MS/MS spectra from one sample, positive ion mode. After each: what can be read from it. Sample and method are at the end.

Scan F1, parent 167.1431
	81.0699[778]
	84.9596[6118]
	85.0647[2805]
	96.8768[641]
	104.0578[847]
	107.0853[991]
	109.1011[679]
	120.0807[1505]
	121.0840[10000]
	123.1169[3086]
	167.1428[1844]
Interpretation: Small ions: 123.1169 C9H15+, 109.1011 C8H13+, 107.0853 C8H11+, 85.0647 C5H9O+, 81.0699 C6H9+. RT = 335 s

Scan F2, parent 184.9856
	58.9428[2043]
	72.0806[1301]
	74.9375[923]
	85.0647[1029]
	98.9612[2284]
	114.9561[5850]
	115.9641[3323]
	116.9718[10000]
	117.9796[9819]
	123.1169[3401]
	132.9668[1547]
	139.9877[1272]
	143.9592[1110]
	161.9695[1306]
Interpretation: Likely inorganic or metal-containing ion. (p = 0.80). RT = 336 s

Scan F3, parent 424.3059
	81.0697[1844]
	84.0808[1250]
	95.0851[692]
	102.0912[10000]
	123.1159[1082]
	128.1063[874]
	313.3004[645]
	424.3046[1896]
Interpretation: C24H42NO5+; most likely C24H41NO5 as [M+H]+. No structure assigned. (p = 0.88). RT = 341 s.
Peaks:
  81.0697 C6H9+
  84.0808 C5H10N+
  95.0851 C7H11+
  102.0912 C5H12NO+
  123.1159 C9H15+
  128.1063 C7H14NO+
  424.3046 C24H42NO5+ precursor

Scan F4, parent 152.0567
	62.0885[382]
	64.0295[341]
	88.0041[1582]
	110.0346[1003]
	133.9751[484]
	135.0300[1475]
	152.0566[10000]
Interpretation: The ion is C5H6N5O+. RT = 342 s

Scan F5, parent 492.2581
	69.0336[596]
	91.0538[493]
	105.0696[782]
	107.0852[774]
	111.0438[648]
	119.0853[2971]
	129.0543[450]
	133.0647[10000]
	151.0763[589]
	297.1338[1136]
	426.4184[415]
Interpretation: Tentative formulas, best first: C26H38NO8+, score 0.30. Small ions: 119.0853 C9H11+, 107.0852 C8H11+, 105.0696 C8H9+, 69.0336 C4H5O+. RT = 349 s

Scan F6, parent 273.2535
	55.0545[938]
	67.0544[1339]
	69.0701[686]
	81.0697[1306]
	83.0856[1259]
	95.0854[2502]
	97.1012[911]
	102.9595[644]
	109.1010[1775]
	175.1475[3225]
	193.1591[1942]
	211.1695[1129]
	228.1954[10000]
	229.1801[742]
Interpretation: Ion formula probably C15H33N2O2+. This scan alone may not settle the call. (p = 0.70). RT = 350 s.
Peaks:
  55.0545 C4H7+
  67.0544 C5H7+
  69.0701 C5H9+
  81.0697 C6H9+
  83.0856 C6H11+
  95.0854 C7H11+
  97.1012 C7H13+
  109.1010 C8H13+
  228.1954 C13H26NO2+

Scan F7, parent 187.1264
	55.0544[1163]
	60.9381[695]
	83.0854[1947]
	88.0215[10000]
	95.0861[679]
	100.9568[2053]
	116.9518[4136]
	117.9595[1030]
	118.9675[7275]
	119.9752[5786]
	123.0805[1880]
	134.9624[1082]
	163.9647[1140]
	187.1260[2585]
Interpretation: [M+H]+ of C9H18N2S; best candidate, uncertain: 3-cyclohexyl-1,1-dimethylthiourea, CN(C)C(=S)NC1CCCCC1. Some main peaks are unassigned, so the spectrum may be mixed. RT = 353 s

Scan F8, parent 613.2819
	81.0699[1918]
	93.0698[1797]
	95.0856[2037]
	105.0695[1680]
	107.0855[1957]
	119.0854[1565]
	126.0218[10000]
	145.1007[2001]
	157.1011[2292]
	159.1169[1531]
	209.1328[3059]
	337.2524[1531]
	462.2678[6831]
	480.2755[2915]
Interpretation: [M+NH4]+ of C26H45NO10S2; a weak lead is 3-Sulfocholyltaurine, CC(CCC(=O)NCCS(=O)(=O)O)C1CCC2C3C(O)CC4CC(OS(=O)(=O)O)CCC4(C)C3CC(O)C12C or something close to it. (p = 0.52). RT = 359 s.
Chance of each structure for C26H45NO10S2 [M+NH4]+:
  3-Sulfocholyltaurine, CC(CCC(=O)NCCS(=O)(=O)O)C1CCC2C3C(O)CC4CC(OS(=O)(=O)O)CCC4(C)C3CC(O)C12C: 0.26
  CC(CCC(=O)NCCS(=O)(=O)O)C1CCC2C3C(OS(=O)(=O)O)CC4CC(O)CCC4(C)C3CC(O)C12C: 0.16
  none of these: 0.58
Peaks:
  81.0699 C6H9+
  93.0698 C7H9+
  95.0856 C7H11+
  105.0695 C8H9+
  107.0855 C8H11+
  119.0854 C9H11+
  126.0218 C2H8NO3S+
  145.1007 C11H13+
  157.1011 C12H13+
  159.1169 C12H15+
  209.1328 C16H17+
  462.2678 C22H40NO9+

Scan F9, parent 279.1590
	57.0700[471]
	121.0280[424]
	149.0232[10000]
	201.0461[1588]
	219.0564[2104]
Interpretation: C16H23O4+; most likely C16H22O4 as [M+H]+. No structure assigned. This scan alone may not settle the call. (p = 0.92). RT = 364 s.
Chance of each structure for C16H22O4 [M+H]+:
  Dibutyl phthalate, CCCCOC(=O)c1ccccc1C(=O)OCCCC: 0.30
  Diisobutyl phthalate, CC(C)COC(=O)c1ccccc1C(=O)OCC(C)C: 0.09
  none of these: 0.61
Peaks:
  57.0700 C4H9+
  121.0280 C7H5O2+
  149.0232 C8H5O3+

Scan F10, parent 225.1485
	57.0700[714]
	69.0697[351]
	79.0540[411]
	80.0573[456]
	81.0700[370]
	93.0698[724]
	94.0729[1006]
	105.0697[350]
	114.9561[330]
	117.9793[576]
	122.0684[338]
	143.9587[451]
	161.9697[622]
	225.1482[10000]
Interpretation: Ion formula probably C13H21O3+. This scan alone may not settle the call. RT = 365 s

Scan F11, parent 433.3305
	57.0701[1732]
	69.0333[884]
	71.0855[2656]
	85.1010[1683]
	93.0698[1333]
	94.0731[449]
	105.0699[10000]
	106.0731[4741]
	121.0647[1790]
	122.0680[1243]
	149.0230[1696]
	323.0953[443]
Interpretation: C27H45O4+; most likely C27H44O4 as [M+H]+. No structure assigned. This scan alone may not settle the call. (p = 0.86). RT = 371 s.
Chance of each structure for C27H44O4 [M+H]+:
  2-O-decyl 1-O-nonyl benzene-1,2-dicarboxylate, CCCCCCCCCCOC(=O)c1ccccc1C(=O)OCCCCCCCCC: 0.28
  CC(C)CCCCCCCOC(=O)c1ccccc1C(=O)OCCCCCCC(C)C: 0.03
  CC(CCCOC(=O)c1ccccc1C(=O)OCCC(C)CC(C)(C)C)CC(C)(C)C (in silico): 0.03
  none of these: 0.66
Peaks:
  57.0701 C4H9+
  69.0333 C4H5O+
  71.0855 C5H11+
  85.1010 C6H13+
  93.0698 C7H9+
  105.0699 C8H9+
  121.0647 C8H9O+
  149.0230 C8H5O3+

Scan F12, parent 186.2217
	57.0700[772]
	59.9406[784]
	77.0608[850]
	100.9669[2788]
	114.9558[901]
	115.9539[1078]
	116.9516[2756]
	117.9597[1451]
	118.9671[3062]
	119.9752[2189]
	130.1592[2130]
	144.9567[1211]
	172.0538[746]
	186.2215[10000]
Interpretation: The ion is C12H28N+. Some main peaks are unassigned, so the spectrum may be mixed. RT = 376 s

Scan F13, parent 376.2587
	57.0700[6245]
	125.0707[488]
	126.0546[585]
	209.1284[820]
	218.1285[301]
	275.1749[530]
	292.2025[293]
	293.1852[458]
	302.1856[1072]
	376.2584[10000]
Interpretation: [M+H]+ of C21H33N3O3, probably CC(C)(C)C(=O)Nc1cc(NC(=O)C(C)(C)C)cc(NC(=O)C(C)(C)C)c1. Class: Benzene and substituted derivatives. (p = 0.74). RT = 381 s.
Chance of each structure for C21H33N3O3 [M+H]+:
  CC(C)(C)C(=O)Nc1cc(NC(=O)C(C)(C)C)cc(NC(=O)C(C)(C)C)c1: 0.74
  none of these: 0.26
Peaks:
  57.0700 C4H9+ (*C(C)(C)C)
  125.0707 C6H9N2O+
  126.0546 C6H8NO2+
  209.1284 C11H17N2O2+
  218.1285 C12H16N3O+
  275.1749 C16H23N2O2+ (*c1cc(NC(=O)C(C)(C)C)cc(NC(=O)C(C)(C)C)c1)
  292.2025 C16H26N3O2+ (*Nc1cc(NC(=O)C(C)(C)C)cc(NC(=O)C(C)(C)C)c1)
  293.1852 C16H25N2O3+
  302.1856 C17H24N3O2+
  376.2584 C21H34N3O3+ precursor

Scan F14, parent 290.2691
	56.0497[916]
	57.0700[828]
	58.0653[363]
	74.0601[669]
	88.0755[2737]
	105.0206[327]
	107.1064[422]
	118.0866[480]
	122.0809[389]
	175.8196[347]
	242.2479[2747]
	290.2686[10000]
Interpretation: [M+H]+ of C16H35NO3; a weak lead is N,N-bis(2-hydroxyethyl)dodecan-1-amine oxide, CCCCCCCCCCCC[N+]([O-])(CCO)CCO or something close to it. Class: Organonitrogen compounds. (p = 0.52). RT = 387 s.
Chance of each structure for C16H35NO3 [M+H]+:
  N,N-bis(2-hydroxyethyl)dodecan-1-amine oxide, CCCCCCCCCCCC[N+]([O-])(CCO)CCO: 0.52
  none of these: 0.48
Peaks:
  56.0497 C3H6N+
  57.0700 C4H9+
  58.0653 C3H8N+
  74.0601 C3H8NO+
  88.0755 C4H10NO+
  118.0866 C5H12NO2+
  122.0809 C4H12NO3+
  242.2479 C15H32NO+
  290.2686 C16H36NO3+ precursor

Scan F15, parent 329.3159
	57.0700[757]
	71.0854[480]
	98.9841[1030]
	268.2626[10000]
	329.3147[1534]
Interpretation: Likely N,N-dimethyl-3-(tetradecanoylamino)propan-1-amine oxide, CCCCCCCCCCCCCC(=O)NCCC[N+](C)(C)[O-] or a close isomer (C19H40N2O2, [M+H]+). Class: Fatty Acyls. (p = 0.78). RT = 388 s.
Chance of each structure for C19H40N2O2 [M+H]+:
  N,N-dimethyl-3-(tetradecanoylamino)propan-1-amine oxide, CCCCCCCCCCCCCC(=O)NCCC[N+](C)(C)[O-]: 0.78
  none of these: 0.22
Peaks:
  57.0700 C4H9+
  71.0854 C5H11+
  268.2626 C17H34NO+
  329.3147 C19H41N2O2+ precursor

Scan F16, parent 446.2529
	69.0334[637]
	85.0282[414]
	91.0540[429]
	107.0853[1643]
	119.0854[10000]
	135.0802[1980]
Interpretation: C25H36NO6+; most likely C25H32O6 as [M+NH4]+. No structure assigned. (p = 0.90). RT = 394 s.
Chance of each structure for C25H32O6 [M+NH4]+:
  Cc1ccc(C2OC(C(O)CO)C3OC(c4ccc(C)c(C)c4)OC(C)C3O2)cc1C: 0.13
  Cc1ccc(C2OC3COC(c4ccc(C(C)C)cc4)OC3C(C(O)CO)O2)cc1C: 0.09
  Cc1ccc(C2OCC3OC(c4ccc(C(C)C)cc4)OC(C(O)CO)C3O2)cc1C: 0.05
  none of these: 0.73
Peaks:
  69.0334 C4H5O+
  85.0282 C4H5O2+
  91.0540 C7H7+
  107.0853 C8H11+
  119.0854 C9H11+
  135.0802 C9H11O+

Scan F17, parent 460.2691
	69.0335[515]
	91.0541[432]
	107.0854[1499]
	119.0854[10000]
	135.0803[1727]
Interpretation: Ion formula probably C26H38NO6+. This scan alone may not settle the call. (p = 0.70). RT = 394 s.
Peaks:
  69.0335 C4H5O+
  91.0541 C7H7+
  107.0854 C8H11+
  119.0854 C9H11+
  135.0803 C9H11O+

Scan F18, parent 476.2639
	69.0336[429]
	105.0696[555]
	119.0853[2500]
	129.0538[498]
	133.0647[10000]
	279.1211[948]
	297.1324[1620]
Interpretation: Ion formula probably C26H38NO7+. (p = 0.52). RT = 398 s.
Peaks:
  69.0336 C4H5O+
  105.0696 C8H9+
  119.0853 C9H11+
  129.0538 C6H9O3+
  133.0647 C9H9O+
  279.1211 C15H19O5+
  297.1324 C15H21O6+

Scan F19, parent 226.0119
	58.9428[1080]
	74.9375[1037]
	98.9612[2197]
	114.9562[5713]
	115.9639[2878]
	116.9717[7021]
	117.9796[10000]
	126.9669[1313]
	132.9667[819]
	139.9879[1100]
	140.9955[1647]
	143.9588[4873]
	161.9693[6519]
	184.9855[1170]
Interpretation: Likely inorganic or metal-containing ion. (p = 0.80). RT = 403 s

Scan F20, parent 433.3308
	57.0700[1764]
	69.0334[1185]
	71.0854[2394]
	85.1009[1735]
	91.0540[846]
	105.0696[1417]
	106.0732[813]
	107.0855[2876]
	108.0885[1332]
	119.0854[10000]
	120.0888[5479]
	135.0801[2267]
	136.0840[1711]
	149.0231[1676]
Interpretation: Ion formula probably C27H45O4+. (p = 0.52). RT = 405 s.
Peaks:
  57.0700 C4H9+
  69.0334 C4H5O+
  71.0854 C5H11+
  85.1009 C6H13+
  91.0540 C7H7+
  105.0696 C8H9+
  107.0855 C8H11+
  119.0854 C9H11+
  135.0801 C9H11O+
  149.0231 C8H5O3+

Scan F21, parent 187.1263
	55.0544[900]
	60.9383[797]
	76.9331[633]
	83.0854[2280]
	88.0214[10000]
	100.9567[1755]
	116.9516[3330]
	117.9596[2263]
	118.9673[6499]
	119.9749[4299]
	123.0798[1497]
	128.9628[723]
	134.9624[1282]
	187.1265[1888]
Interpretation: [M+H]+ of C9H18N2S; best candidate, uncertain: 3-cyclohexyl-1,1-dimethylthiourea, CN(C)C(=S)NC1CCCCC1. Some main peaks are unassigned, so the spectrum may be mixed. RT = 408 s

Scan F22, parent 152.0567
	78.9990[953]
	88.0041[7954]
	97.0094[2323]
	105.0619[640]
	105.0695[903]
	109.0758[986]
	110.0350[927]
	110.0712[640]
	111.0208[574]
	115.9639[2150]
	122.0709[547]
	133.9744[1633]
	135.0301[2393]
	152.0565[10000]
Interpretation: The ion is C5H6N5O+. RT = 414 s

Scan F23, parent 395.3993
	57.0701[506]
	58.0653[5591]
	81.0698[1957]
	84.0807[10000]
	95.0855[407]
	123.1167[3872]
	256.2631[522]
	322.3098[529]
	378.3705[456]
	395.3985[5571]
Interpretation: Likely N-(2,2,6,6-tetramethylpiperidin-4-yl)hexadecanamide, CCCCCCCCCCCCCCCC(=O)NC1CC(C)(C)NC(C)(C)C1 or a close isomer (C25H50N2O, [M+H]+). (p = 0.71). RT = 424 s.
Chance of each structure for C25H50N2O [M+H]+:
  N-(2,2,6,6-tetramethylpiperidin-4-yl)hexadecanamide, CCCCCCCCCCCCCCCC(=O)NC1CC(C)(C)NC(C)(C)C1: 0.71
  none of these: 0.29
Peaks:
  57.0701 C4H9+
  58.0653 C3H8N+
  81.0698 C6H9+
  84.0807 C5H10N+
  95.0855 C7H11+
  123.1167 C9H15+
  256.2631 C16H34NO+
  322.3098 C21H40NO+
  395.3985 C25H51N2O+ precursor

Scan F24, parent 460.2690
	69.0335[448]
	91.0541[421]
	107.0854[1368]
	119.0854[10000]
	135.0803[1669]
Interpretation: Ion formula probably C26H38NO6+. This scan alone may not settle the call. (p = 0.70). RT = 425 s.
Peaks:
  69.0335 C4H5O+
  91.0541 C7H7+
  107.0854 C8H11+
  119.0854 C9H11+
  135.0803 C9H11O+

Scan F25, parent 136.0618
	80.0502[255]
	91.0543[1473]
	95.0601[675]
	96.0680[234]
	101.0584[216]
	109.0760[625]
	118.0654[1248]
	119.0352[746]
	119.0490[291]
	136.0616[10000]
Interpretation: The ion is C5H6N5+. RT = 425 s

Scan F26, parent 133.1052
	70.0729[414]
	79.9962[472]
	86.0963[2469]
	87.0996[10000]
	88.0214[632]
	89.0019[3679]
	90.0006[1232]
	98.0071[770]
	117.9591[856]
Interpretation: The ion is C6H14NO2+. What was isolated is the M+1 isotope of that ion. RT = 430 s

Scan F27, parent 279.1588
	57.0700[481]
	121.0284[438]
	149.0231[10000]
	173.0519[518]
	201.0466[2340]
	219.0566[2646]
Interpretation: Likely Dibutyl phthalate, CCCCOC(=O)c1ccccc1C(=O)OCCCC or a close isomer (C16H22O4, [M+H]+). This scan alone may not settle the call. (p = 0.72). RT = 430 s.
Chance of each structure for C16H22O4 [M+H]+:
  Dibutyl phthalate, CCCCOC(=O)c1ccccc1C(=O)OCCCC: 0.72
  Diisobutyl phthalate, CC(C)COC(=O)c1ccccc1C(=O)OCC(C)C: 0.06
  none of these: 0.22
Peaks:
  57.0700 C4H9+
  121.0284 C7H5O2+
  149.0231 C8H5O3+

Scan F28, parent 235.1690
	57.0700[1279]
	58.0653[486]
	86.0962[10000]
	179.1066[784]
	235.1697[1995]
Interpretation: Small ions: 86.0962 C5H12N+, 57.0700 C4H9+. RT = 433 s

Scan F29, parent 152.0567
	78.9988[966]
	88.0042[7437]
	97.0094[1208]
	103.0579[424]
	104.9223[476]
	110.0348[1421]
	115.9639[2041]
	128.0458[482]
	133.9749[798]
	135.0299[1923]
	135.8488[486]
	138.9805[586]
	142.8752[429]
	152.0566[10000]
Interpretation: The ion is C5H6N5O+. RT = 439 s

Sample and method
Instrument: Q Exactive
Run details: run type: blank
Project: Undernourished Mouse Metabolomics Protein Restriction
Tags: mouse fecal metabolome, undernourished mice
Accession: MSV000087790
